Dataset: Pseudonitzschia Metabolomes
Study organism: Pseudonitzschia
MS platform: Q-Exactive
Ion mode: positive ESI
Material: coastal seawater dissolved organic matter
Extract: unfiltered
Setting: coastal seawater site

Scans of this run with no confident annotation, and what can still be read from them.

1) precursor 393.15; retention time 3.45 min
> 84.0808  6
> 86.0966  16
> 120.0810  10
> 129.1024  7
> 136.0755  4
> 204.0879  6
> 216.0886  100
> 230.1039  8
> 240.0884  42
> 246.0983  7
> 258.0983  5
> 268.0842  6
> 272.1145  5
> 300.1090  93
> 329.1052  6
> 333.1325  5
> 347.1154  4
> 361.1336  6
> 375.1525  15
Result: Fragments with one fitting formula: 129.1024 C6H13N2O+, 120.0810 C8H10N+, 86.0966 C5H12N+, 84.0808 C5H10N+. Often a marker: 86.0966 (leucine or isoleucine immonium); isomers are possible.

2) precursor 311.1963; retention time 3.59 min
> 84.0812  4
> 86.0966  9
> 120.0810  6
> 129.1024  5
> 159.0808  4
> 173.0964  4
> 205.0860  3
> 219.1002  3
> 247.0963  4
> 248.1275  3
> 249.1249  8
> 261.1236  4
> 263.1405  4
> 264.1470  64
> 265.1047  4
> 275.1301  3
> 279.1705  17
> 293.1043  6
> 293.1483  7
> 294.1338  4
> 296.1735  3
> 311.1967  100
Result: Fragments with one fitting formula: 129.1024 C6H13N2O+, 120.0810 C8H10N+, 86.0966 C5H12N+, 84.0812 C5H10N+.

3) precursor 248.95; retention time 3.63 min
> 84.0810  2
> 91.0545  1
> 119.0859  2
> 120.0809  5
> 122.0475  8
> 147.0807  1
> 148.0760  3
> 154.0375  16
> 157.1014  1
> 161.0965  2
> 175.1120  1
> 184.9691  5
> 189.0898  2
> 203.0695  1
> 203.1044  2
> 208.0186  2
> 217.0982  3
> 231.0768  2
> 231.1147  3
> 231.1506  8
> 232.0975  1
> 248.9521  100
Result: No annotation.

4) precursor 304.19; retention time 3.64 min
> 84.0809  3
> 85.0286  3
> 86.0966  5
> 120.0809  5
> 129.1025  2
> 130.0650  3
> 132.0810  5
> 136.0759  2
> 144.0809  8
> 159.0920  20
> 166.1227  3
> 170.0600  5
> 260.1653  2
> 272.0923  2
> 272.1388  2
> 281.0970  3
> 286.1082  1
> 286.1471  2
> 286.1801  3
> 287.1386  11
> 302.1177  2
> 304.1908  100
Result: Fragments with one fitting formula: 166.1227 C10H16NO+, 144.0809 C10H10N+, 132.0810 C9H10N+, 130.0650 C9H8N+, 120.0809 C8H10N+, 86.0966 C5H12N+, 85.0286 C4H5O2+, 84.0809 C5H10N+. Often a marker: 130.0650 (indole methylene), 120.0809 (phenylalanine immonium), 86.0966 (leucine or isoleucine immonium); isomers are possible.

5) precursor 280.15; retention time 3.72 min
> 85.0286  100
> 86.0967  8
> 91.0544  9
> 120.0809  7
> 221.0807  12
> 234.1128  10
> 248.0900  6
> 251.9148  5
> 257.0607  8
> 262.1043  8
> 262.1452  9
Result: Fragments with one fitting formula: 86.0967 C5H12N+, 85.0286 C4H5O2+.

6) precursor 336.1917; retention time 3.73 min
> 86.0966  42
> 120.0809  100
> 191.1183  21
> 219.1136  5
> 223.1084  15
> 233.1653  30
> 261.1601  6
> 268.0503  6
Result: Fragments with one fitting formula: 120.0809 C8H10N+, 86.0966 C5H12N+. Often a marker: 120.0809 (phenylalanine immonium), 86.0966 (leucine or isoleucine immonium); isomers are possible.

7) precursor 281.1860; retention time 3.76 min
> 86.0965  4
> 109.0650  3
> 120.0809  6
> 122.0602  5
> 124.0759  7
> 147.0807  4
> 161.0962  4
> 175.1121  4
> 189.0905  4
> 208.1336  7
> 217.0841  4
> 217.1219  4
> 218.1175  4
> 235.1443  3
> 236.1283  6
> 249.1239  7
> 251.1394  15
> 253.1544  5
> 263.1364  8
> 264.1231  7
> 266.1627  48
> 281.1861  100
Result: Fragments with one fitting formula: 124.0759 C7H10NO+, 122.0602 C7H8NO+, 120.0809 C8H10N+, 109.0650 C7H9O+, 86.0965 C5H12N+.

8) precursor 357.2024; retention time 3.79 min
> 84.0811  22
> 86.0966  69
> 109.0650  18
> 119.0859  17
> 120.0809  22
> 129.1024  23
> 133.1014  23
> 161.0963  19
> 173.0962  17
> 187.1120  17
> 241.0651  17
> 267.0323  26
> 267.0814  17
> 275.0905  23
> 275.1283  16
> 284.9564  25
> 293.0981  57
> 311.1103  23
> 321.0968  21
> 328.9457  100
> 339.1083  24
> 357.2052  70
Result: Fragments with one fitting formula: 133.1014 C10H13+, 129.1024 C6H13N2O+, 120.0809 C8H10N+, 119.0859 C9H11+, 109.0650 C7H9O+, 86.0966 C5H12N+, 84.0811 C5H10N+. Often a marker: 120.0809 (phenylalanine immonium), 86.0966 (leucine or isoleucine immonium), 84.0811 (lysine or pipecolate immonium); isomers are possible.

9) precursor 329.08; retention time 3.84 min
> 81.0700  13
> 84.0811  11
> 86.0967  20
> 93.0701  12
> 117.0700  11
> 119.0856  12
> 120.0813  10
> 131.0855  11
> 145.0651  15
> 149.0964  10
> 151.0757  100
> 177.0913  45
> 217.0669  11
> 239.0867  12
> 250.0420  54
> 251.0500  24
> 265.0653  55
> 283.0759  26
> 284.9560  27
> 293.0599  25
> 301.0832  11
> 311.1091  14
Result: Fragments with one fitting formula: 149.0964 C10H13O+, 131.0855 C10H11+, 119.0856 C9H11+, 117.0700 C9H9+, 93.0701 C7H9+, 86.0967 C5H12N+, 84.0811 C5H10N+, 81.0700 C6H9+. Often a marker: 86.0967 (leucine or isoleucine immonium); isomers are possible.

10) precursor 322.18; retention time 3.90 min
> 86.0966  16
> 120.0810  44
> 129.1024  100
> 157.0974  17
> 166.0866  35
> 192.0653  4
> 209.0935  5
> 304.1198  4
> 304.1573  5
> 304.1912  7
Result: Fragments with one fitting formula: 157.0974 C7H13N2O2+, 129.1024 C6H13N2O+, 120.0810 C8H10N+, 86.0966 C5H12N+. Often a marker: 120.0810 (phenylalanine immonium), 86.0966 (leucine or isoleucine immonium); isomers are possible.

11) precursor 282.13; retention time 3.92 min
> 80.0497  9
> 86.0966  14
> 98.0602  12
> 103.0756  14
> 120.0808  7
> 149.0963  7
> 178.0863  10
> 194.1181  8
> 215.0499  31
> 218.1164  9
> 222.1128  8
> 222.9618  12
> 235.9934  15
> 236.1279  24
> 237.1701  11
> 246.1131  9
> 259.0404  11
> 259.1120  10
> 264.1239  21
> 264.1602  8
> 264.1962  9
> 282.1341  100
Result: Fragments with one fitting formula: 120.0808 C8H10N+, 103.0756 C5H11O2+, 98.0602 C5H8NO+, 86.0966 C5H12N+, 80.0497 C5H6N+. Often a marker: 120.0808 (phenylalanine immonium), 86.0966 (leucine or isoleucine immonium); isomers are possible.

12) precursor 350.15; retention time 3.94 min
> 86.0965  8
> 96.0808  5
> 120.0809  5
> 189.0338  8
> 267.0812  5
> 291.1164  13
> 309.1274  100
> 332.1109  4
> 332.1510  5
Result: Fragments with one fitting formula: 120.0809 C8H10N+, 86.0965 C5H12N+.

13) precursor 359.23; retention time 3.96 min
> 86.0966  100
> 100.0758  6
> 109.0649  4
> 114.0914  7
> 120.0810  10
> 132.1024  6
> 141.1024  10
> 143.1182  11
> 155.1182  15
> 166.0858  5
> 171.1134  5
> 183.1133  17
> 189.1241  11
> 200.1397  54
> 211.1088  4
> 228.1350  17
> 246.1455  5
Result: Fragments with one fitting formula: 155.1182 C8H15N2O+, 143.1182 C7H15N2O+, 141.1024 C7H13N2O+, 132.1024 C6H14NO2+, 120.0810 C8H10N+, 114.0914 C6H12NO+, 100.0758 C5H10NO+, 86.0966 C5H12N+. Often a marker: 86.0966 (leucine or isoleucine immonium); isomers are possible.

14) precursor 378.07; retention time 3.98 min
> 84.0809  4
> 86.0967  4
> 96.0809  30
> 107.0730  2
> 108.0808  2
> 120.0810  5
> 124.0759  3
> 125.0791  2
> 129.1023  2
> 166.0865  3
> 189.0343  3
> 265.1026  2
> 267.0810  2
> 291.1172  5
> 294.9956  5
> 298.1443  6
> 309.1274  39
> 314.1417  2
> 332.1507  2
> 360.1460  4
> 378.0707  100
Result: Fragments with one fitting formula: 129.1023 C6H13N2O+, 124.0759 C7H10NO+, 120.0810 C8H10N+, 108.0808 C7H10N+, 96.0809 C6H10N+, 86.0967 C5H12N+, 84.0809 C5H10N+.

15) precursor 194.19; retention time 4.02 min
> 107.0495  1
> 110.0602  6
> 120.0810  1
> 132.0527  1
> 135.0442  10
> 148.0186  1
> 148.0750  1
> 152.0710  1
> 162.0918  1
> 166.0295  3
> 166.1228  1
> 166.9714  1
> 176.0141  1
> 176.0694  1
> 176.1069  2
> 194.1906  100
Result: No annotation.

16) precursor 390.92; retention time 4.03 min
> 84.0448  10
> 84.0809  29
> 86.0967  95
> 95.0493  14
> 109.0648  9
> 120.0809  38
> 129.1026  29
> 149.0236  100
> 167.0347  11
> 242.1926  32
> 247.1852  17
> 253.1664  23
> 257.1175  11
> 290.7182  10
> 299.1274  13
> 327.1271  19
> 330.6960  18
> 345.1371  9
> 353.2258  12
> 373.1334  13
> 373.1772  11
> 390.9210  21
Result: Fragments with one fitting formula: 129.1026 C6H13N2O+, 120.0809 C8H10N+, 109.0648 C7H9O+, 95.0493 C6H7O+, 86.0967 C5H12N+, 84.0809 C5H10N+, 84.0448 C4H6NO+. Often a marker: 120.0809 (phenylalanine immonium), 86.0967 (leucine or isoleucine immonium), 84.0809 (lysine or pipecolate immonium); isomers are possible.

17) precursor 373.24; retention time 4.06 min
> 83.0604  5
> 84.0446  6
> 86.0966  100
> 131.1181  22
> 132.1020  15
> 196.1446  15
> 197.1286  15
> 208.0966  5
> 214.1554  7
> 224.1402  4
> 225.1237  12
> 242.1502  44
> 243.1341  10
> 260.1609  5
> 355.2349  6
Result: Fragments with one fitting formula: 132.1020 C6H14NO2+, 131.1181 C6H15N2O+, 86.0966 C5H12N+, 84.0446 C4H6NO+. Often a marker: 86.0966 (leucine or isoleucine immonium); isomers are possible.

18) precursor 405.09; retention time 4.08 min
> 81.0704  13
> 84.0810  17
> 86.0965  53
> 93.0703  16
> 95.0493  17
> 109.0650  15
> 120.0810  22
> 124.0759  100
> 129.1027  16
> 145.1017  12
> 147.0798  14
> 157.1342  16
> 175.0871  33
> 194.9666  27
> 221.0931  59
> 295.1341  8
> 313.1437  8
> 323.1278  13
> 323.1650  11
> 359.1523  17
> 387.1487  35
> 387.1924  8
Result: Fragments with one fitting formula: 157.1342 C8H17N2O+, 129.1027 C6H13N2O+, 124.0759 C7H10NO+, 120.0810 C8H10N+, 95.0493 C6H7O+, 93.0703 C7H9+, 86.0965 C5H12N+, 84.0810 C5H10N+. Often a marker: 120.0810 (phenylalanine immonium), 86.0965 (leucine or isoleucine immonium), 84.0810 (lysine or pipecolate immonium); isomers are possible.

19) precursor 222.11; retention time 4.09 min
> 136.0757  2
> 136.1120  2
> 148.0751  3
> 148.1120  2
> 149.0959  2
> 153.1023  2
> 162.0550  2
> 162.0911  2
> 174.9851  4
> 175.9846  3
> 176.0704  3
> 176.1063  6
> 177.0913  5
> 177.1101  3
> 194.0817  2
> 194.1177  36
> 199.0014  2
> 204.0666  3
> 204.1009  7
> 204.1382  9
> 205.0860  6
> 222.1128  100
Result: Fragments with one fitting formula: 153.1023 C8H13N2O+, 136.1120 C9H14N+.

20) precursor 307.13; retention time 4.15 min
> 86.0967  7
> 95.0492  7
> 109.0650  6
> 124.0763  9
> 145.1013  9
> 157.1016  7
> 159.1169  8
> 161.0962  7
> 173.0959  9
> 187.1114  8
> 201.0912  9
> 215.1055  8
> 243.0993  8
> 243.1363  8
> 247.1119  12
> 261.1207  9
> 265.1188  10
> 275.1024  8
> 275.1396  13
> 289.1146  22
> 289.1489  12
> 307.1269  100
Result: Fragments with one fitting formula: 159.1169 C12H15+, 157.1016 C12H13+, 145.1013 C11H13+, 124.0763 C7H10NO+, 109.0650 C7H9O+, 95.0492 C6H7O+, 86.0967 C5H12N+. Often a marker: 86.0967 (leucine or isoleucine immonium); isomers are possible.

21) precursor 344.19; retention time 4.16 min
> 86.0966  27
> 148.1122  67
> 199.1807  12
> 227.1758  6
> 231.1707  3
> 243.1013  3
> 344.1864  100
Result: Fragments with one fitting formula: 148.1122 C10H14N+, 86.0966 C5H12N+. Often a marker: 86.0966 (leucine or isoleucine immonium); isomers are possible.

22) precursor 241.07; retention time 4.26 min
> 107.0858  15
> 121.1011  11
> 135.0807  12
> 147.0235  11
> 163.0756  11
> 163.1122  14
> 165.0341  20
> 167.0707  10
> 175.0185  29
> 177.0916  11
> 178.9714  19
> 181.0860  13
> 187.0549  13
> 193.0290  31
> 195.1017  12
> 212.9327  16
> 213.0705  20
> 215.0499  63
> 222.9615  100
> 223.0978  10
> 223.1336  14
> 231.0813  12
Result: Fragments with one fitting formula: 135.0807 C9H11O+, 107.0858 C8H11+.
